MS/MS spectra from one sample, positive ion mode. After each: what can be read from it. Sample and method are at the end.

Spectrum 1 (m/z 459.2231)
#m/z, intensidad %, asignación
50.9819, 4, 
85.0290, 6, C4H5O2+
95.0859, 6, C7H11+
109.1013, 44, C8H13+
119.0859, 22, C9H11+
133.1013, 8, C10H13+
135.1170, 77, C10H15+
137.0963, 9, C9H13O+
151.1485, 7, C11H19+
175.1482, 47, C13H19+
193.1586, 69, C13H21O+
211.1694, 100, C13H23O2+
261.0917, 7, 
262.0946, 13, 
355.1484, 6, 
ID: Tentatively CC1=CC(=O)CC(C)(C)C1CCC(C)OC1OC(COC(=O)CC(=O)O)C(O)C(O)C1O or a related isomer (C22H34O10, [M+H]+). Elutes at 308 s.
Possible structures for C22H34O10 [M+H]+ (probability): 69% CC1=CC(=O)CC(C)(C)C1CCC(C)OC1OC(COC(=O)CC(=O)O)C(O)C(O)C1O; 31% not listed

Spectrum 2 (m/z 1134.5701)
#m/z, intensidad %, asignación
83.0496, 13, C5H7O+
85.0289, 30, C4H5O2+
87.0084, 6, C3H3O3+
87.0449, 4, 
97.0658, 5, C6H9O+
105.0186, 14, C3H5O4+
109.0651, 14, C7H9O+
109.1018, 6, C8H13+
111.0443, 45, C6H7O2+
115.0758, 15, C6H11O2+
127.0395, 5, C6H7O3+
129.0547, 100, C6H9O3+
145.0500, 5, C6H9O4+
147.0657, 6, C6H11O4+
147.1171, 6, C11H15+
157.0501, 4, C7H9O4+
157.1017, 9, C12H13+
167.1065, 20, C10H15O2+
215.0550, 55, C9H11O6+
233.0653, 59, C9H13O7+
239.0929, 8, C12H15O5+
253.1948, 93, C19H25+
255.2119, 6, C19H27+
257.1023, 6, C12H17O6+
271.2055, 56, C19H27O+
283.2422, 6, C21H31+
361.1130, 6, C15H21O10+
379.1252, 5, C15H23O11+
397.3109, 20, C27H41O2+
415.3204, 57, C27H43O3+
415.3714, 4, 
577.3776, 14, 
811.3755, 4, 
955.4885, 24, C48H75O19+
1081.5140, 4, 
1117.5402, 15, C54H85O24+ loss of NH3
ID: C54H88NO24+; most likely C54H84O24 as [M+NH4]+. No structure assigned. Elutes at 310 s.

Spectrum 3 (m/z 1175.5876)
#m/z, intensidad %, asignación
83.0497, 39, C5H7O+
85.0289, 46, C4H5O2+
97.0651, 6, C6H9O+
99.0445, 9, C5H7O2+
103.0393, 19, C4H7O3+
109.0291, 6, C6H5O2+
109.0652, 17, C7H9O+
111.0443, 100, C6H7O2+
115.0755, 15, C6H11O2+
127.0392, 50, C6H7O3+
129.0547, 75, C6H9O3+
145.0493, 30, C6H9O4+
147.0652, 17, C6H11O4+
157.1018, 7, C12H13+
163.0600, 10, C6H11O5+
167.1066, 16, C10H15O2+
171.0650, 7, C8H11O4+
189.0758, 44, C8H13O5+
195.0653, 7, C10H11O4+
237.0753, 7, C12H13O5+
239.0914, 12, C12H15O5+
253.1949, 82, C19H25+
255.0852, 25, C12H15O6+
259.8210, 6, 
271.2047, 49, C19H27O+
273.0980, 30, C12H17O7+
283.2411, 7, C21H31+
291.1081, 36, C12H19O8+
379.3019, 7, C27H39O+
397.3097, 9, C27H41O2+
415.3221, 36, C27H43O3+
577.3737, 13, 
663.3602, 6, C32H55O14+
674.0781, 6, 
772.5710, 7, 
1175.5709, 7, 
ID: C57H91O25+; most likely C57H90O25 as [M+H]+. No structure assigned. Class: Steroids and steroid derivatives. Elutes at 315 s.

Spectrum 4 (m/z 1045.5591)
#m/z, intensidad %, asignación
75.0445, 5, C3H7O2+
83.0497, 8, C5H7O+
83.0860, 21, C6H11+
85.0289, 100, C4H5O2+
100.0180, 6, 
109.1014, 7, C8H13+
111.0441, 16, C6H7O2+
111.0806, 9, C7H11O+
121.1015, 6, C9H13+
123.0805, 8, C8H11O+
127.0390, 6, C6H7O3+
129.0549, 50, C6H9O3+
129.0910, 25, C7H13O2+
138.0925, 6, 
145.0492, 10, C6H9O4+
147.0652, 28, C6H11O4+
147.1169, 6, C11H15+
168.0958, 6, 
202.1551, 7, 
239.0910, 7, C12H15O5+
253.1949, 59, C19H25+
257.1019, 6, C12H17O6+
271.2058, 40, C19H27O+
277.8417, 5, 
283.2441, 12, C21H31+
319.8025, 5, 
411.3253, 12, C28H43O2+
429.3354, 27, C28H45O3+
698.9992, 6, 
726.9089, 6, 
737.4517, 7, 
883.5066, 36, C46H75O16+
ID: Tentatively Methylprotodioscin, COC1(CCC(C)COC2OC(CO)C(O)C(O)C2O)OC2CC3C4CC=C5CC(OC6OC(CO)C(OC7OC(C)C(O)C(O)C7O)C(O)C6OC6OC(C)C(O)C(O)C6O)CCC5(C)C4CCC3(C)C2C1C or a related isomer (C52H86O22, [M+H-H2O]+). Elutes at 318 s.
Possible structures for C52H86O22 [M+H-H2O]+ (probability): 7% CC(CCCC1(O)OC2CC3C4CC=C5CC(OC6OC(CO)C(OC7OC(C)C(O)C(O)C7O)C(O)C6OC6OC(C)C(O)C(O)C6O)CCC5(C)C4CCC3(C)C2C1C)COC1OC(CO)C(O)C(O)C1O; 6% Methylprotodioscin, COC1(CCC(C)COC2OC(CO)C(O)C(O)C2O)OC2CC3C4CC=C5CC(OC6OC(CO)C(OC7OC(C)C(O)C(O)C7O)C(O)C6OC6OC(C)C(O)C(O)C6O)CCC5(C)C4CCC3(C)C2C1C; 87% not listed

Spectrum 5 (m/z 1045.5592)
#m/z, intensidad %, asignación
83.0497, 8, C5H7O+
83.0861, 17, C6H11+
85.0289, 100, C4H5O2+
87.0810, 5, C5H11O+
99.0443, 5, C5H7O2+
109.1014, 5, C8H13+
111.0443, 12, C6H7O2+
111.0807, 13, C7H11O+
123.0806, 10, C8H11O+
127.0391, 11, C6H7O3+
129.0547, 60, C6H9O3+
129.0911, 40, C7H13O2+
145.0492, 11, C6H9O4+
147.0650, 24, C6H11O4+
147.1169, 5, C11H15+
157.1016, 9, C12H13+
159.1166, 6, C12H15+
163.0596, 5, C6H11O5+
181.1217, 4, C11H17O2+
239.0902, 10, C12H15O5+
253.1949, 64, C19H25+
255.0860, 4, C12H15O6+
255.2108, 7, C19H27+
257.1022, 7, C12H17O6+
271.2056, 33, C19H27O+
273.0960, 5, C12H17O7+
275.1126, 7, C12H19O7+
283.2413, 11, C21H31+
293.1241, 7, C12H21O8+
309.1177, 5, C12H21O9+
393.3109, 5, 
411.3249, 8, C28H43O2+
429.3362, 26, C28H45O3+
725.3742, 5, C37H57O14+
883.5048, 41, C46H75O16+
1045.5635, 5, precursor
ID: Tentatively Methylprotodioscin, COC1(CCC(C)COC2OC(CO)C(O)C(O)C2O)OC2CC3C4CC=C5CC(OC6OC(CO)C(OC7OC(C)C(O)C(O)C7O)C(O)C6OC6OC(C)C(O)C(O)C6O)CCC5(C)C4CCC3(C)C2C1C or a related isomer (C52H86O22, [M+H-H2O]+). Elutes at 319 s.
Possible structures for C52H86O22 [M+H-H2O]+ (probability): 7% CC(CCCC1(O)OC2CC3C4CC=C5CC(OC6OC(CO)C(OC7OC(C)C(O)C(O)C7O)C(O)C6OC6OC(C)C(O)C(O)C6O)CCC5(C)C4CCC3(C)C2C1C)COC1OC(CO)C(O)C(O)C1O; 6% Methylprotodioscin, COC1(CCC(C)COC2OC(CO)C(O)C(O)C2O)OC2CC3C4CC=C5CC(OC6OC(CO)C(OC7OC(C)C(O)C(O)C7O)C(O)C6OC6OC(C)C(O)C(O)C6O)CCC5(C)C4CCC3(C)C2C1C; 87% not listed

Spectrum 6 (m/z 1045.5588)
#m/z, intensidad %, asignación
75.0448, 6, C3H7O2+
83.0500, 7, C5H7O+
83.0863, 13, C6H11+
85.0289, 100, C4H5O2+
111.0444, 13, C6H7O2+
111.0808, 14, C7H11O+
121.1017, 7, C9H13+
127.0395, 15, C6H7O3+
129.0548, 76, C6H9O3+
129.0912, 30, C7H13O2+
139.1118, 8, C9H15O+
145.0500, 6, C6H9O4+
147.0658, 27, C6H11O4+
157.1011, 7, C12H13+
163.0608, 9, C6H11O5+
191.0799, 6, 
239.0921, 13, C12H15O5+
253.1950, 68, C19H25+
255.2128, 7, 
257.1026, 7, C12H17O6+
271.2053, 41, C19H27O+
283.2425, 15, C21H31+
293.1245, 13, C12H21O8+
411.3260, 10, C28H43O2+
429.3377, 21, C28H45O3+
681.7723, 6, 
883.5096, 48, 
ID: Tentatively Methylprotodioscin, COC1(CCC(C)COC2OC(CO)C(O)C(O)C2O)OC2CC3C4CC=C5CC(OC6OC(CO)C(OC7OC(C)C(O)C(O)C7O)C(O)C6OC6OC(C)C(O)C(O)C6O)CCC5(C)C4CCC3(C)C2C1C or a related isomer (C52H86O22, [M+H-H2O]+). Elutes at 321 s.
Possible structures for C52H86O22 [M+H-H2O]+ (probability): 7% CC(CCCC1(O)OC2CC3C4CC=C5CC(OC6OC(CO)C(OC7OC(C)C(O)C(O)C7O)C(O)C6OC6OC(C)C(O)C(O)C6O)CCC5(C)C4CCC3(C)C2C1C)COC1OC(CO)C(O)C(O)C1O; 6% Methylprotodioscin, COC1(CCC(C)COC2OC(CO)C(O)C(O)C2O)OC2CC3C4CC=C5CC(OC6OC(CO)C(OC7OC(C)C(O)C(O)C7O)C(O)C6OC6OC(C)C(O)C(O)C6O)CCC5(C)C4CCC3(C)C2C1C; 87% not listed

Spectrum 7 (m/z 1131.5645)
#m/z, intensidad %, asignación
81.0344, 6, C5H5O+
83.0496, 14, C5H7O+
85.0290, 100, C4H5O2+
97.0289, 14, C5H5O2+
99.0448, 7, C5H7O2+
101.0239, 14, C4H5O3+
105.0185, 8, C3H5O4+
109.0288, 20, C6H5O2+
109.0653, 11, C7H9O+
109.1014, 8, C8H13+
111.0444, 32, C6H7O2+
115.0757, 8, C6H11O2+
119.0341, 45, C4H7O4+
121.1017, 10, C9H13+
127.0389, 31, C6H7O3+
129.0548, 100, C6H9O3+
129.0910, 12, C7H13O2+
145.0498, 17, C6H9O4+
147.0651, 15, C6H11O4+
157.1014, 15, C12H13+
159.1168, 8, C12H15+
167.1067, 12, C10H15O2+
173.0443, 18, C7H9O5+
215.0549, 19, C9H11O6+
233.0660, 24, C9H13O7+
239.0907, 9, C12H15O5+
245.0654, 9, C10H13O7+
253.1948, 96, C19H25+
271.2054, 54, C19H27O+
283.2415, 12, C21H31+
397.3105, 8, C27H41O2+
411.3276, 7, C28H43O2+
415.3205, 8, C27H43O3+
429.3388, 19, C28H45O3+
969.4937, 8, C45H77O22+
1131.5564, 8, precursor
ID: C55H87O24+; most likely C55H86O24 as [M+H]+. No structure assigned. Elutes at 329 s.

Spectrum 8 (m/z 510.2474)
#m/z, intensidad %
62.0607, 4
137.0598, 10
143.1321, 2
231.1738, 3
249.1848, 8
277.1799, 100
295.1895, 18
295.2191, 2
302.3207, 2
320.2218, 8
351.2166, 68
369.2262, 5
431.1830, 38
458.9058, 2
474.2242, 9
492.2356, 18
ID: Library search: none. Ranked ion formulas (unconfirmed): C27H37NNaO7+ 0.77. If right, neutral C27H37NO7, [M+Na]+. Under C27H37NNaO7+: peaks explained: 492.2356 C27H35NNaO6+, 277.1799 C17H25O3+, 249.1848 C16H25O2+, 137.0598 C8H9O2+. Neutral losses: H2O to 492.2356. Elutes at 335 s.

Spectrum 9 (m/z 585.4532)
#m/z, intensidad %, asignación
67.0551, 6, C5H7+
81.0704, 19, C6H9+
83.0863, 8, C6H11+
93.0704, 7, C7H9+
95.0859, 20, C7H11+
99.0805, 5, C6H11O+
107.0859, 8, C8H11+
109.1017, 9, C8H13+
115.9105, 5, 
119.0857, 9, C9H11+
121.1015, 13, C9H13+
123.1171, 12, C9H15+
131.0851, 7, C10H11+
133.1008, 8, C10H13+
135.1168, 14, C10H15+
145.1018, 6, C11H13+
147.1171, 14, C11H15+
149.1329, 8, C11H17+
161.1317, 6, C12H17+
163.1476, 6, C12H19+
173.1326, 10, C13H17+
187.1483, 6, C14H19+
205.1956, 5, C15H25+
213.1645, 8, C16H21+
231.1738, 5, C16H23O+
259.2043, 7, C18H27O+
261.2209, 6, C18H29O+
307.2256, 10, C19H31O3+
309.2421, 12, C19H33O3+
335.2572, 10, C21H35O3+
337.2738, 5, C21H37O3+
493.4022, 9, C34H53O2+ loss of C3H8O3
511.4083, 5, 
553.9637, 5, 
567.4376, 7, C37H59O4+ loss of H2O
585.4507, 100, precursor
ID: Ion formula probably C37H61O5+. Elutes at 348 s.

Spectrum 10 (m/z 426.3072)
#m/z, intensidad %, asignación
59.0499, 34, C3H7O+
103.0759, 11, C5H11O2+
115.0755, 3, 
117.0912, 7, C6H13O2+
131.0703, 100, C6H11O3+
156.9068, 3, 
381.2466, 4, 
ID: Ion formula probably C20H44NO8+. Elutes at 349 s.

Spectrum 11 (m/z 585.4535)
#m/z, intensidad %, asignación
67.0550, 11, C5H7+
79.0548, 6, C6H7+
81.0706, 10, C6H9+
93.0707, 7, C7H9+
95.0860, 15, C7H11+
107.0858, 6, C8H11+
109.1017, 18, C8H13+
117.0259, 4, 
119.0860, 8, C9H11+
121.1014, 12, C9H13+
123.1169, 8, C9H15+
129.0697, 5, C10H9+
131.0853, 6, C10H11+
133.1017, 11, C10H13+
135.1170, 16, C10H15+
147.1168, 11, C11H15+
149.1324, 10, C11H17+
159.1171, 5, C12H15+
161.1329, 5, C12H17+
175.1484, 6, C13H19+
187.1485, 7, C14H19+
203.1781, 5, 
213.1638, 7, C16H21+
215.1796, 6, C16H23+
231.1750, 6, C16H23O+
259.2057, 8, C18H27O+
261.2219, 8, C18H29O+
307.0452, 5, 
307.2275, 13, C19H31O3+
327.2651, 5, 
333.2424, 6, C21H33O3+
335.2583, 15, C21H35O3+
382.1901, 5, 
493.4051, 9, C34H53O2+ loss of C3H8O3
567.4423, 13, C37H59O4+ loss of H2O
585.4509, 100, precursor
ID: Ion formula probably C37H61O5+. Elutes at 349 s.

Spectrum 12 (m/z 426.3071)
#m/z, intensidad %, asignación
59.0499, 37, C3H7O+
74.8735, 3, 
74.8782, 3, 
82.8807, 3, 
97.9265, 3, 
100.1127, 3, 
103.0757, 11, C5H11O2+
117.0911, 11, C6H13O2+
131.0703, 100, C6H11O3+
175.1335, 4, 
189.1116, 7, C9H17O4+
267.1436, 3, 
375.3480, 3, 
381.2485, 7, C18H37O8+ loss of C2H7N
390.8581, 4, 
ID: Ion formula probably C20H44NO8+. Elutes at 350 s.

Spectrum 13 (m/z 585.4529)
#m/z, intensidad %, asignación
67.0550, 10, C5H7+
79.0548, 7, C6H7+
81.0704, 18, C6H9+
83.0863, 7, C6H11+
93.0706, 8, C7H9+
95.0860, 16, C7H11+
105.0704, 6, C8H9+
107.0859, 7, C8H11+
109.1015, 16, C8H13+
119.0859, 13, C9H11+
121.1013, 14, C9H13+
123.1171, 8, C9H15+
133.1012, 13, C10H13+
135.1170, 11, C10H15+
145.1007, 6, C11H13+
147.1167, 13, C11H15+
149.1330, 9, C11H17+
159.1169, 8, C12H15+
161.1320, 10, C12H17+
171.1162, 7, C13H15+
173.1327, 9, C13H17+
187.1478, 8, C14H19+
213.1643, 5, C16H21+
215.1792, 11, C16H23+
231.1744, 6, C16H23O+
233.1900, 11, C16H25O+
259.2056, 8, C18H27O+
261.2217, 16, C18H29O+
305.2101, 5, C19H29O3+
307.2283, 18, C19H31O3+
309.2439, 7, C19H33O3+
333.2401, 6, 
335.2576, 11, C21H35O3+
493.4024, 8, C34H53O2+ loss of C3H8O3
567.4400, 15, C37H59O4+ loss of H2O
585.4509, 100, precursor
ID: Ion formula probably C37H61O5+. Elutes at 353 s.

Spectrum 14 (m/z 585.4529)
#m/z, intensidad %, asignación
67.0548, 10, C5H7+
69.0704, 5, C5H9+
79.0551, 5, C6H7+
81.0703, 13, C6H9+
83.0862, 5, C6H11+
93.0703, 7, C7H9+
95.0859, 15, C7H11+
97.1017, 4, C7H13+
109.1013, 12, C8H13+
119.0856, 6, C9H11+
121.1014, 14, C9H13+
123.1168, 6, C9H15+
133.1012, 13, C10H13+
135.1167, 15, C10H15+
145.1013, 5, C11H13+
147.1167, 11, C11H15+
149.1323, 8, C11H17+
159.1167, 7, C12H15+
161.1323, 7, C12H17+
163.1481, 5, C12H19+
173.1328, 7, C13H17+
175.1465, 4, 
187.1479, 6, C14H19+
213.1641, 5, C16H21+
215.1796, 6, C16H23+
231.1749, 5, C16H23O+
233.1897, 8, C16H25O+
259.2041, 6, 
261.2217, 11, C18H29O+
307.2274, 11, C19H31O3+
309.2433, 6, C19H33O3+
335.2570, 9, C21H35O3+
337.2753, 5, C21H37O3+
493.4028, 5, C34H53O2+ loss of C3H8O3
567.4438, 14, C37H59O4+ loss of H2O
585.4508, 100, precursor
ID: Ion formula probably C37H61O5+. Elutes at 355 s.

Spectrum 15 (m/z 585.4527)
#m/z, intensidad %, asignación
67.0550, 12, C5H7+
81.0703, 17, C6H9+
83.0860, 5, C6H11+
95.0860, 16, C7H11+
97.1012, 4, C7H13+
107.0856, 6, C8H11+
109.1014, 14, C8H13+
119.0856, 6, C9H11+
121.1013, 14, C9H13+
123.1172, 9, C9H15+
131.0854, 8, C10H11+
133.1013, 13, C10H13+
135.1168, 12, C10H15+
137.1320, 6, C10H17+
145.1010, 6, C11H13+
147.1168, 12, C11H15+
149.1326, 9, C11H17+
159.1169, 11, C12H15+
161.1328, 7, C12H17+
171.1163, 4, C13H15+
173.1329, 9, C13H17+
175.1488, 6, C13H19+
187.1482, 7, C14H19+
215.1799, 8, C16H23+
231.1741, 10, C16H23O+
233.1883, 7, 
259.2064, 8, C18H27O+
261.2226, 7, C18H29O+
305.2114, 5, C19H29O3+
307.2267, 11, C19H31O3+
309.2429, 7, C19H33O3+
333.2415, 6, C21H33O3+
335.2577, 10, C21H35O3+
493.4055, 10, C34H53O2+ loss of C3H8O3
567.4402, 13, C37H59O4+ loss of H2O
585.4508, 100, precursor
ID: Ion formula probably C37H61O5+. Elutes at 356 s.

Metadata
Organism: Ensete ventricosum
Mass spectrometer: Orbitrap Fusion
Study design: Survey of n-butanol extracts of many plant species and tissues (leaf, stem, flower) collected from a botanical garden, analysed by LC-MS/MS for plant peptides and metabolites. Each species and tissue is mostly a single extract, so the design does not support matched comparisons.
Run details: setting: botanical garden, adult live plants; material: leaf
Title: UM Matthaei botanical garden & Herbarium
Keywords: Plant peptides
Repository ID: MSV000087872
